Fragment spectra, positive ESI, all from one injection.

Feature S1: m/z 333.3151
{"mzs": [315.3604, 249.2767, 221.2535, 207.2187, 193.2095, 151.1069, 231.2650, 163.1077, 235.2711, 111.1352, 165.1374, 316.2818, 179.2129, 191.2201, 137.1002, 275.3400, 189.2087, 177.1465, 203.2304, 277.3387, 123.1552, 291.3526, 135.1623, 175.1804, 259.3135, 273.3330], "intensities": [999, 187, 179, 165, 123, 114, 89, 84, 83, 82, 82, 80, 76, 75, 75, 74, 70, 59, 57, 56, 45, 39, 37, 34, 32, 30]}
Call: Tentative composition C23H41O+. A better scan would help confirm this. Much of the strong signal is not assigned to this ion. Retention 35.8 min.

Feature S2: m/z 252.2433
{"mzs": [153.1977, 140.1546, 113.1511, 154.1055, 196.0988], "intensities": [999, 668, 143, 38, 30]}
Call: The ion is C15H30N3+. A better scan would help confirm this. Much of the strong signal is not assigned to this ion. Retention 35.8 min.

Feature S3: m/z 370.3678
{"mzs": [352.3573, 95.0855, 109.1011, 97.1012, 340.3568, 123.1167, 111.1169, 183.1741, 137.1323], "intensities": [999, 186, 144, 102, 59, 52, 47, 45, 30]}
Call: Tentatively 3-hydroxyoctadecanoyl amylamine, CCCCCCCCCCCCCCCC(O)CC(=O)NCCCCC or a related isomer (C23H47NO2, [M+H]+). (p = 0.55). Retention 35.8 min.
Peak assignments: m/z 95.0855 C7H11+; m/z 97.1012 C7H13+; m/z 109.1011 C8H13+; m/z 111.1169 C8H15+; m/z 123.1167 C9H15+; m/z 183.1741 C12H23O+ loss of C11H25NO; m/z 340.3568 C22H46NO+ loss of CH2O; m/z 352.3573 C23H46NO+ loss of H2O

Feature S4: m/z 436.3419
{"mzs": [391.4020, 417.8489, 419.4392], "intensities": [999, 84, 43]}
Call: Tentative composition C26H46NO4+. A better scan would help confirm this. Much of the strong signal is not assigned to this ion. Retention 35.9 min.

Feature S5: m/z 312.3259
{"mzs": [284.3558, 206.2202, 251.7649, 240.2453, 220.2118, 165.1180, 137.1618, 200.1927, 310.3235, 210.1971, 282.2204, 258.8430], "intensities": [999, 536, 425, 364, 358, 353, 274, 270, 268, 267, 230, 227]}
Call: Tentative composition C20H42NO+. Much of the strong signal is not assigned to this ion. Retention 35.9 min.

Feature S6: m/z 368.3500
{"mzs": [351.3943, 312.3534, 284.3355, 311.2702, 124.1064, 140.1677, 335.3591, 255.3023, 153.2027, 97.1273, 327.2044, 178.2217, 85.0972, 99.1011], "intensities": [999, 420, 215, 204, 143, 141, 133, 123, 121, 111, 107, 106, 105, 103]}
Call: Tentative composition C23H46NO2+. A better scan would help confirm this. Much of the strong signal is not assigned to this ion. Retention 36.0 min.

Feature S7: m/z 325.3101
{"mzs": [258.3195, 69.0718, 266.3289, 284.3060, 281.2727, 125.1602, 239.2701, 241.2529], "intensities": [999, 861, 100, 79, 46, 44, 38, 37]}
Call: The ion is C21H41O2+. Another ion of the same compound would help confirm this. Much of the strong signal is not assigned to this ion. Retention 36.1 min.

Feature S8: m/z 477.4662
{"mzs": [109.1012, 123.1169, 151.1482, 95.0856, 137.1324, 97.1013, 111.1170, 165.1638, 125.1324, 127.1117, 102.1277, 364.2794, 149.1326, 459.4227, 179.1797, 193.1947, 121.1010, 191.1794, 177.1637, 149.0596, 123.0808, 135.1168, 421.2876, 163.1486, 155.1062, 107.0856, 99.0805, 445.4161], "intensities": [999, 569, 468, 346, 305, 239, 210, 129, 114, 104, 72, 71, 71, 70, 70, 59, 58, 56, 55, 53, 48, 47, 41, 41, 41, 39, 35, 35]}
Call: Tentative composition C32H61O2+. (p = 0.59). Retention 36.1 min.
Peak assignments: m/z 95.0856 C7H11+; m/z 97.1013 C7H13+; m/z 109.1012 C8H13+; m/z 111.1170 C8H15+; m/z 121.1010 C9H13+; m/z 123.0808 C8H11O+; m/z 123.1169 C9H15+; m/z 125.1324 C9H17+; m/z 127.1117 C8H15O+; m/z 135.1168 C10H15+; m/z 137.1324 C10H17+; m/z 149.1326 C11H17+; m/z 151.1482 C11H19+; m/z 155.1062 C9H15O2+; m/z 163.1486 C12H19+; m/z 165.1638 C12H21+; m/z 177.1637 C13H21+; m/z 179.1797 C13H23+; m/z 191.1794 C14H23+; m/z 193.1947 C14H25+

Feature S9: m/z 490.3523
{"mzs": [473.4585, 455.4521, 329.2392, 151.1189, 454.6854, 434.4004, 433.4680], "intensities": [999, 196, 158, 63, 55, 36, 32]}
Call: Tentative composition C29H48NO5+. A better scan would help confirm this. Much of the strong signal is not assigned to this ion. Retention 36.2 min.

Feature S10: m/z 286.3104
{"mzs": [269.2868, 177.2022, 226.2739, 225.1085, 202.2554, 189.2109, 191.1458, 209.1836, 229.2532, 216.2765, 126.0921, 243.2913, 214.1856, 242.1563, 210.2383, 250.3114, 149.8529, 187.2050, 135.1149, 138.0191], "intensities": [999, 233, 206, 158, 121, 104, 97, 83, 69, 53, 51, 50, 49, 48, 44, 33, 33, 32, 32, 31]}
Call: The ion is C18H40NO+. Retention 36.2 min.

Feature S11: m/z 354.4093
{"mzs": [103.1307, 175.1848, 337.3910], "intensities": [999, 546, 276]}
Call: Tentative composition C24H52N+. Much of the strong signal is not assigned to this ion. Retention 36.2 min.

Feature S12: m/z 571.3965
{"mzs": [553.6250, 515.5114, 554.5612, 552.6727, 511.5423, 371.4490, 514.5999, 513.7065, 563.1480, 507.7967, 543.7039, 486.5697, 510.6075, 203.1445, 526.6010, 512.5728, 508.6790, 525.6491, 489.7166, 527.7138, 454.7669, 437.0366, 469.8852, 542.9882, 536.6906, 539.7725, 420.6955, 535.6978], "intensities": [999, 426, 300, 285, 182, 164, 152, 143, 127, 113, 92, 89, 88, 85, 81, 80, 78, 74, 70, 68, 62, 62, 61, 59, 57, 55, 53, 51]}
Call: Tentative composition C33H56NaO6+. Another ion of the same compound would help confirm this. Retention 36.3 min.

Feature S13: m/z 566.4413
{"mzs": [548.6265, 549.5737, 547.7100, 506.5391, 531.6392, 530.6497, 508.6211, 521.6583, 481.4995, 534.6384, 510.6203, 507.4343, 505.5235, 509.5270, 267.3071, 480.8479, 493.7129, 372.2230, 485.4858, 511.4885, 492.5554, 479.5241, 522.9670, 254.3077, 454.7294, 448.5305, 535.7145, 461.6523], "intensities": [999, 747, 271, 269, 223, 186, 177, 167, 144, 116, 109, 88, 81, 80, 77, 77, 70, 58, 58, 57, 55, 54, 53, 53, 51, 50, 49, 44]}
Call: Tentative composition C33H60NO6+. A better scan would help confirm this. Much of the strong signal is not assigned to this ion. Retention 36.3 min.

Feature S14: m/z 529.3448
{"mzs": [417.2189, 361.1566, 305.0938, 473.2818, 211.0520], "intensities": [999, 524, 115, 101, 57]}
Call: Tentative composition C32H50O4P+. (p = 0.52). Retention 36.4 min.
Peak assignments: m/z 211.0520 C10H12O3P+; m/z 305.0938 C16H18O4P+; m/z 361.1566 C20H26O4P+ loss of C12H24; m/z 417.2189 C24H34O4P+ loss of C8H16; m/z 473.2818 C28H42O4P+ loss of C4H8

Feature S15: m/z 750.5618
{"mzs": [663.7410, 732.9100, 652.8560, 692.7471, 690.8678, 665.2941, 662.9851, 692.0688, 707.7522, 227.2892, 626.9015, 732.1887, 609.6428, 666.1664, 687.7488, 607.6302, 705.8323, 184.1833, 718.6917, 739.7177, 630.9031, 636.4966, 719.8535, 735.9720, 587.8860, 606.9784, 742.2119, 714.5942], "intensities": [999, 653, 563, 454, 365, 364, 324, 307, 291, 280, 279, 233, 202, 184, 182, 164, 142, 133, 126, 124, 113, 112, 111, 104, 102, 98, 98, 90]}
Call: Tentative composition C40H81NO9P+. A better scan would help confirm this. Much of the strong signal is not assigned to this ion. Retention 36.4 min.

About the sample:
Organism: Homo sapiens
Instrument: LTQ Orbitrap Velos
This injection: time: 48 h; material: primary human airway epithelial cells; treatment: mock infection; method: lipidomics LC-MS/MS positive mode, HSS T3 column, LTQ Orbitrap Velos
Data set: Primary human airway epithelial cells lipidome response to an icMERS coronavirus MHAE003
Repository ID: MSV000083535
